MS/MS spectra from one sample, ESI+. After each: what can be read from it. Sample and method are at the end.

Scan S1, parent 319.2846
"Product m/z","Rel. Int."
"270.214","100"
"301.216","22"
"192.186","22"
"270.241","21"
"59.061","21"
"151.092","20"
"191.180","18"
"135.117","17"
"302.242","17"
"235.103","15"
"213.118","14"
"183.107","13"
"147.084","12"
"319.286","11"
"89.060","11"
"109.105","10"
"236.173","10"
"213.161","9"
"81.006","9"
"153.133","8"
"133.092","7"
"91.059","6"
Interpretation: Tentative composition C18H39O4+. Another ion of the same compound would help confirm this. Retention time: 113 s.

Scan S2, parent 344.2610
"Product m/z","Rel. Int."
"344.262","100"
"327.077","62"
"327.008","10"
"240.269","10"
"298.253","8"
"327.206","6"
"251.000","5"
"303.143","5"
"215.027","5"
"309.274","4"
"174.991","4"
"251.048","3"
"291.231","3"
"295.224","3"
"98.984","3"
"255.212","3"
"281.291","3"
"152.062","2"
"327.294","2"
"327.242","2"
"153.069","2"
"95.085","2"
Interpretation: Tentative composition C19H38NO2S+. Retention time: 113 s.

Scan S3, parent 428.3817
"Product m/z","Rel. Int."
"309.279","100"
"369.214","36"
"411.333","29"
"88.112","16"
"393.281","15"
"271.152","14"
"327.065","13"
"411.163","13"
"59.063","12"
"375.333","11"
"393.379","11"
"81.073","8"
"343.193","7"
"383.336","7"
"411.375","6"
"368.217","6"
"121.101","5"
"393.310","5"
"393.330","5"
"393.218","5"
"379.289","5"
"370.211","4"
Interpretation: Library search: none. Formula: undetermined. Fragments with one fitting formula: 121.101 C9H13+, 88.112 C5H14N+. Retention time: 114 s.

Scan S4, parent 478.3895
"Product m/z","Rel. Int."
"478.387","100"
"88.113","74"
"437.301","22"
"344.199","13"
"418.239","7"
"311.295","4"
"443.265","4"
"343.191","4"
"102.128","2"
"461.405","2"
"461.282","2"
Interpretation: Tentative composition C29H52NO4+. A better scan would help confirm this. Retention time: 127 s.
Peak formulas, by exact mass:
- 478.387 precursor
- 311.295 C20H39O2+ (C9H13NO2 lost)
- 88.113 C5H14N+

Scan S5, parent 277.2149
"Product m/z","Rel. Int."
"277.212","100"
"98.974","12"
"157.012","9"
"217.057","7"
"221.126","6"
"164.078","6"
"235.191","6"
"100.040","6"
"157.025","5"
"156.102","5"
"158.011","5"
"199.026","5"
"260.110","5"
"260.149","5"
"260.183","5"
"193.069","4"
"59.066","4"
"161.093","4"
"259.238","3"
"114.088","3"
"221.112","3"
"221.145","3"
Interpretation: Composition C16H30NaO2+; not identified further. Another ion of the same compound would help confirm this. Retention time: 128 s.

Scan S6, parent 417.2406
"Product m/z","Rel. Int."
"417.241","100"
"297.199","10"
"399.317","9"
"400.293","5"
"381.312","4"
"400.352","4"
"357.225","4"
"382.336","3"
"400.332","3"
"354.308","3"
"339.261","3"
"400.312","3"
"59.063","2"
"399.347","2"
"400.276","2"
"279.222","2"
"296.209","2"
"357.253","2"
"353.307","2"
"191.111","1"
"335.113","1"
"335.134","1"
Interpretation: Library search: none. Formula: undetermined. Retention time: 129 s.

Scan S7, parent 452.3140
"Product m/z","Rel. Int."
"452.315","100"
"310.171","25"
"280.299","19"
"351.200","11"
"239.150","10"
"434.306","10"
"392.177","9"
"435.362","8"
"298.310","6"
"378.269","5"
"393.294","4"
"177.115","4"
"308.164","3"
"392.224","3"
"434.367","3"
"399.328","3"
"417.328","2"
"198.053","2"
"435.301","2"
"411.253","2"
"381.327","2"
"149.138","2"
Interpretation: Tentative composition C22H47NO6P+. A better scan would help confirm this. Retention time: 132 s.

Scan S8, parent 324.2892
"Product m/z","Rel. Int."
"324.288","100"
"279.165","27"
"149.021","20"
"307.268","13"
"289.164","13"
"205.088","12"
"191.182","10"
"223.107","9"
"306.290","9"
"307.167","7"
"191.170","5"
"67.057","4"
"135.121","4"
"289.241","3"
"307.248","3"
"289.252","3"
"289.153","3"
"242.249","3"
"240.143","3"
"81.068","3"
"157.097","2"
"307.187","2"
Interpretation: Tentative composition C20H38NO2+. Retention time: 134 s.

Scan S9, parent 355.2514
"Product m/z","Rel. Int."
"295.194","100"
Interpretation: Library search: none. Ranked ion formulas (unconfirmed): C19H36N2O2P+ 0.29. Retention time: 134 s.

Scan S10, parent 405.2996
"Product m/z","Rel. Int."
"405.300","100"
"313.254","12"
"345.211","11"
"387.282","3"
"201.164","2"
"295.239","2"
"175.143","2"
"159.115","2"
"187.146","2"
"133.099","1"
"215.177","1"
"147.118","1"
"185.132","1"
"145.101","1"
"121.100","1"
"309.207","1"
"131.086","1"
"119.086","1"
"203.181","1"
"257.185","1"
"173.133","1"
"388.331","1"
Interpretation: Composition C25H41O4+; not identified further. Another ion of the same compound would help confirm this. Retention time: 139 s.

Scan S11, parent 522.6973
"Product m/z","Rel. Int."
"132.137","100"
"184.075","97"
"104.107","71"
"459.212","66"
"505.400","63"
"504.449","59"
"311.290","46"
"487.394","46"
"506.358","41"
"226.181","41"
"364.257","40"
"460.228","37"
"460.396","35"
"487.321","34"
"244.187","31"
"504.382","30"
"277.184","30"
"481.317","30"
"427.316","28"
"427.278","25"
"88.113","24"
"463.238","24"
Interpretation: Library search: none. Formula: undetermined. Fragments with one fitting formula: 104.107 C5H14NO+, 88.113 C5H14N+. Retention time: 139 s.

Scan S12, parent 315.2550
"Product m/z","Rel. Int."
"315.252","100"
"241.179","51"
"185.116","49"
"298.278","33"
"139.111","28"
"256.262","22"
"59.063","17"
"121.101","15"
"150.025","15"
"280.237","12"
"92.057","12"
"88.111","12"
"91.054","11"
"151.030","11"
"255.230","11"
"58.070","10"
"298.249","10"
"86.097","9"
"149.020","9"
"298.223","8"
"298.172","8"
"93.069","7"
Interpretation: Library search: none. Formula: undetermined. Fragments with one fitting formula: 88.111 C5H14N+, 86.097 C5H12N+. Retention time: 142 s.

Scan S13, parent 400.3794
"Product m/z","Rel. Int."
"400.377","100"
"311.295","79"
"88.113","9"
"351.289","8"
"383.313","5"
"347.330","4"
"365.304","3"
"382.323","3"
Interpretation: Tentative composition C24H50NO3+. Retention time: 144 s.
Peak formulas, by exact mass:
- 400.377 precursor
- 347.330 C24H43O+ (2 H2O + NH3 lost)
- 311.295 C20H39O2+ (C4H11NO lost)
- 88.113 C5H14N+
Chance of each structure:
- 2-hydroxyethyl-dimethyl-(2-octadecanoyloxyethyl)azanium, CCCCCCCCCCCCCCCCCC(=O)OCC[N+](C)(C)CCO as [M]+ (10%)
- 23-oxotetracosanoic acid, CC(=O)CCCCCCCCCCCCCCCCCCCCCC(=O)O as [M+NH4]+ (4%)
- other (86%)

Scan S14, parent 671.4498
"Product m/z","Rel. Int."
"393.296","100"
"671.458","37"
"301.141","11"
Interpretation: Tentative composition C38H64NaO8+. Retention time: 145 s.
Peak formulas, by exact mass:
- 393.296 C22H42NaO4+
- 301.141 C16H22NaO4+

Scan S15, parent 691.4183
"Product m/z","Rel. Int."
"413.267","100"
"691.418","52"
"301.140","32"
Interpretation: Tentative composition C40H60NaO8+. Retention time: 146 s.
Peak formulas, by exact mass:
- 691.418 precursor
- 301.140 C16H22NaO4+

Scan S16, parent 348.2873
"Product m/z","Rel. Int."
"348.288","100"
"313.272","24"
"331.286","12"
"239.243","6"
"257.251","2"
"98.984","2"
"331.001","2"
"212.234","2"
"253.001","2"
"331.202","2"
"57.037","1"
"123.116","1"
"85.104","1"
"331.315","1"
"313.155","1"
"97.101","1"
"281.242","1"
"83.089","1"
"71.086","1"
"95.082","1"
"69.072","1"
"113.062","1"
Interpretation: Tentatively the lipid NAE 18:1 (C20H39NO2, [M+Na]+). Another ion of the same compound would help confirm this. Retention time: 146 s.
Peak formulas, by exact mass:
- 348.288 precursor
- 123.116 C9H15+
- 97.101 C7H13+

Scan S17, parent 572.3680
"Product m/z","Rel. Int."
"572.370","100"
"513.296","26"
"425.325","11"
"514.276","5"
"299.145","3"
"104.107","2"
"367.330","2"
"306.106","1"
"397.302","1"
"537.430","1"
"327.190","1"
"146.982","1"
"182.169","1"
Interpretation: Tentatively the lipid LPC 20:1 (C28H56NO7P, [M+Na]+). Another ion of the same compound would help confirm this. Retention time: 148 s.
Peak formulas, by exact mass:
- 572.370 precursor
- 513.296 C25H47NaO7P+ (C3H9N lost)
- 104.107 C5H14NO+

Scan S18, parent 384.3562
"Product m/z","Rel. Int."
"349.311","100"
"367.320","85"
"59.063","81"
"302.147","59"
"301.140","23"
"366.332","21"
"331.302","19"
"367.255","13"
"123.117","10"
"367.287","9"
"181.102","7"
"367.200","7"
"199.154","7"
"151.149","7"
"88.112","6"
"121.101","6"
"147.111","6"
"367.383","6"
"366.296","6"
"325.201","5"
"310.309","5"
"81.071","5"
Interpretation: Tentative composition C22H46N3O2+. A better scan would help confirm this. Retention time: 149 s.

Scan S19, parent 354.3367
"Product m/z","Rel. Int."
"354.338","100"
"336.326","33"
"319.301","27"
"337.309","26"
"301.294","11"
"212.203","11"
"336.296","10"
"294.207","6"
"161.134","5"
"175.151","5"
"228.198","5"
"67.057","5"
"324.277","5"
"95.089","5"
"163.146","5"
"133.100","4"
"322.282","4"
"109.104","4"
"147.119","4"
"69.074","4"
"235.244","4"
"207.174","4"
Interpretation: Composition C22H44NO2+; not identified further. Retention time: 152 s.

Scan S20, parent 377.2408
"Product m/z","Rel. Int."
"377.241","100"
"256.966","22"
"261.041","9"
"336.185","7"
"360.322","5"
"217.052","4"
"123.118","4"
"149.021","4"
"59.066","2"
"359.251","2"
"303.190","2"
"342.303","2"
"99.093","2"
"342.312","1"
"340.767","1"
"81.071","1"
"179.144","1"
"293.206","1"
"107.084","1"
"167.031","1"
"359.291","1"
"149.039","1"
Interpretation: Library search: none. Formula: undetermined. Fragments with one fitting formula: 123.118 C9H15+, 81.071 C6H9+. Retention time: 152 s.

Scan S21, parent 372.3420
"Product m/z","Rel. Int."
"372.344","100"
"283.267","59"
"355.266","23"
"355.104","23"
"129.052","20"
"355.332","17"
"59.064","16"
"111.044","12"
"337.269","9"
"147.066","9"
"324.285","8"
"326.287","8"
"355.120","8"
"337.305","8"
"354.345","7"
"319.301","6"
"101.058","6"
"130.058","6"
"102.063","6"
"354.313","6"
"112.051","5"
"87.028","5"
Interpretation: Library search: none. Formula: undetermined. Precursor loses H2O + NH3 to 337.305. Retention time: 154 s.

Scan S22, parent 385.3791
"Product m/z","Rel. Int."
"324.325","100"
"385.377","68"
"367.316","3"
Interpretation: Tentative composition C23H49N2O2+. Retention time: 154 s.
Peak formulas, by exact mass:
- 385.377 precursor
- 324.325 C21H42NO+ (C2H7NO lost)

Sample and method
Sample origin: Mus musculus
Sample metadata: material: macrophages; method: QTOF positive mode; genotype: RAGE knockout
Study: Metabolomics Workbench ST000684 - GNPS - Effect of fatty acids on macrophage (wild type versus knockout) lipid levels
